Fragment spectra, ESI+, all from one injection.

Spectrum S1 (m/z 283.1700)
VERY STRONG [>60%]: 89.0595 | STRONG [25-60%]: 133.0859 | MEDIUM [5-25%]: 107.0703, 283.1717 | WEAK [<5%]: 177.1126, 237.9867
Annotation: Small ions: 133.0859 C6H13O3+, 107.0703 C4H11O3+, 89.0595 C4H9O2+. Often a marker: 133.0859 (polyethylene glycol unit), 89.0595 (polyethylene glycol unit); isomers are possible. Elutes at 3.8 min.

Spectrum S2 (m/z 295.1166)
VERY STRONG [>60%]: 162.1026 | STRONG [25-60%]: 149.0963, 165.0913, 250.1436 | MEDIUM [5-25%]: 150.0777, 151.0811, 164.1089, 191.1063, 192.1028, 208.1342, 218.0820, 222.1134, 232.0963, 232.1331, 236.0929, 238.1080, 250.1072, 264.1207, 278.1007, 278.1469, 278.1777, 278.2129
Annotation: Small ions: 165.0913 C10H13O2+, 162.1026 C9H12N3+, 150.0777 C6H8N5+, 149.0963 C10H13O+. Elutes at 3.9 min.

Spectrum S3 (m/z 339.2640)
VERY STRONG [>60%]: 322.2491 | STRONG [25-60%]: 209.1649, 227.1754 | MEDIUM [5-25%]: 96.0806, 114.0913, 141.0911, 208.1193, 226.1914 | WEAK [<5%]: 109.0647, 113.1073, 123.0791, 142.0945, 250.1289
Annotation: Ion formula C19H35N2O3+; adduct and structure open. A better scan would help confirm this. Some main peaks are unassigned, so the spectrum may be mixed. Elutes at 4.4 min.

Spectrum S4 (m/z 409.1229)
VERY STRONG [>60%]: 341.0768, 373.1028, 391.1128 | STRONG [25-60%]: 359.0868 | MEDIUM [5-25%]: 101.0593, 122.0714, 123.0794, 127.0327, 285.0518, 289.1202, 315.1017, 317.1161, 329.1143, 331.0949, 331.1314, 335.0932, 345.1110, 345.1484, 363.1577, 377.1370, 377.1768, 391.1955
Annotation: Likely arteflene, CC1C(=O)CC2CC1OOC2(C)C=Cc1ccc(C(F)(F)F)cc1C(F)(F)F (C19H18F6O3, [M+H]+). Class: Benzene and substituted derivatives. Confidence 0.83. Elutes at 5.0 min.
Peaks:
  101.0593 C5H9O2+
  123.0794 C8H11O+
  315.1017 C13H16F5O3+ (C6H3F lost)
  331.0949 C16H15F4O3+ (C3H4F2 lost)
  331.1314 C17H19F4O2+ (C2F2O lost)
  341.0768 C18H11F6+ (CH8O3 lost)
  345.1110 C17H17F4O3+ (C2H2F2 lost)
  359.0868 C18H13F6O+ (CH6O2 lost)
  373.1028 C19H15F6O+ (2 H2O lost)
  391.1128 C19H17F6O2+ (H2O lost)
Possible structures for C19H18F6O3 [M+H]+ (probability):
  arteflene, CC1C(=O)CC2CC1OOC2(C)C=Cc1ccc(C(F)(F)F)cc1C(F)(F)F: 0.83
  something else: 0.17

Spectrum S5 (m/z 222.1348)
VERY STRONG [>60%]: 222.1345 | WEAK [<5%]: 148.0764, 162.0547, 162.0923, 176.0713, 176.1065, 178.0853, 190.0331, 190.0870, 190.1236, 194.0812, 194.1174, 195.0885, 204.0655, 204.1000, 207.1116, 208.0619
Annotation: Ion formula probably C10H16N5O+. A better scan would help confirm this. Elutes at 5.2 min.

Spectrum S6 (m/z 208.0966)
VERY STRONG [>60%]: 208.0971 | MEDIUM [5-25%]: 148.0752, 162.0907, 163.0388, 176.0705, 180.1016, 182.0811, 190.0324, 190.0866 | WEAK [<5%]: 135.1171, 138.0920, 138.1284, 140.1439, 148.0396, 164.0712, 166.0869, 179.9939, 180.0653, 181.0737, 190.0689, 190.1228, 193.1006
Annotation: Mass differences fit H2O to 190.0866, CH4O to 176.0705, C2H7N to 163.0388, C2H4O2 to 148.0752. Small ions: 148.0752 C9H10NO+. Elutes at 5.6 min.

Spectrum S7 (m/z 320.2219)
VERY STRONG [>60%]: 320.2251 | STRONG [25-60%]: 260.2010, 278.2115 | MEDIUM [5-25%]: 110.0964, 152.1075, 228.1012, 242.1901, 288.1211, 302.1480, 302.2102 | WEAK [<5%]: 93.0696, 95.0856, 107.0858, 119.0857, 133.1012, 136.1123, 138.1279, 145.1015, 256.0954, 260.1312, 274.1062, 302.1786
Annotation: Mass differences fit H2O to 302.2102, C2H2O to 278.2115, C2H4O2 to 260.2010. Small ions: 145.1015 C11H13+, 138.1279 C9H16N+, 136.1123 C9H14N+, 133.1012 C10H13+, 119.0857 C9H11+, 110.0964 C7H12N+, 107.0858 C8H11+, 95.0856 C7H11+, 93.0696 C7H9+. Elutes at 5.9 min.

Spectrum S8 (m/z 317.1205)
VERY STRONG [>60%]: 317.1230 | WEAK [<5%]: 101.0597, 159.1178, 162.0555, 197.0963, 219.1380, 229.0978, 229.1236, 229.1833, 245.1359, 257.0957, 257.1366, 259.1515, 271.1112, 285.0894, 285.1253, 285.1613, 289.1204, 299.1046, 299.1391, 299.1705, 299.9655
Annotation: Small ions: 101.0597 C5H9O2+. Elutes at 6.3 min.

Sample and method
Source given for the study: environmental samples
Mass spectrometer: Q Exactive
Preparation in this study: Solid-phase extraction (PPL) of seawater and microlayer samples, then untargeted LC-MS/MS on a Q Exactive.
Material: total organic matter
Extract: solid-phase extraction (PPL)
Setting: seaspray mesocosm
Dataset: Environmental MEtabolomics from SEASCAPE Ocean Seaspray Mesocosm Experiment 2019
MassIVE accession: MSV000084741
